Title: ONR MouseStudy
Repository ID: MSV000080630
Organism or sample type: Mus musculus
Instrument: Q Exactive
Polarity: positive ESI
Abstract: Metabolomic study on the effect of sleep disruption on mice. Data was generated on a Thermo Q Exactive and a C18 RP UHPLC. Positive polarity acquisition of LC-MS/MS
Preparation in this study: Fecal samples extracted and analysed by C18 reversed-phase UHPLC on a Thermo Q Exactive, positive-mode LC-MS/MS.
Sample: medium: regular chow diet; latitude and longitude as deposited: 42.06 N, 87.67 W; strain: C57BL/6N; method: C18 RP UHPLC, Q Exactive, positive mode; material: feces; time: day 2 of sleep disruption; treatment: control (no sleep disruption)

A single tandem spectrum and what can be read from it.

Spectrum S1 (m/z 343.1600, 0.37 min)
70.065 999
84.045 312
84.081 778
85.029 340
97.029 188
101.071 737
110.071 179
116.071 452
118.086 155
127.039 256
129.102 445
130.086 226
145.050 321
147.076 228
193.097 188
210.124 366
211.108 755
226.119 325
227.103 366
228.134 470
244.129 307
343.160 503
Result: Tentative composition C14H23N4O6+. Another ion of the same compound would help confirm this.
Peaks:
- m/z 343.160 C14H23N4O6+ (precursor)
- m/z 244.129 C10H18N3O4+ loss of C4H5NO2
- m/z 228.134 C10H18N3O3+ loss of C4H5NO3
- m/z 227.103 C10H15N2O4+ loss of C4H8N2O2
- m/z 226.119 C10H16N3O3+ loss of C4H7NO3
- m/z 211.108 C10H15N2O3+ loss of C4H8N2O3
- m/z 210.124 C10H16N3O2+ loss of C4H7NO4
- m/z 193.097 C10H13N2O2+ loss of C4H10N2O4
- m/z 147.076 C5H11N2O3+ loss of C9H12N2O3
- m/z 145.050 C6H9O4+ loss of C8H14N4O2
- m/z 130.086 C6H12NO2+
- m/z 129.102 C6H13N2O+
- m/z 127.039 C6H7O3+
- m/z 118.086 C5H12NO2+
- m/z 116.071 C5H10NO2+
- m/z 110.071 C5H8N3+
- m/z 101.071 C4H9N2O+
- m/z 97.029 C5H5O2+
- m/z 85.029 C4H5O2+
- m/z 84.081 C5H10N+
- m/z 84.045 C4H6NO+
- m/z 70.065 C4H8N+
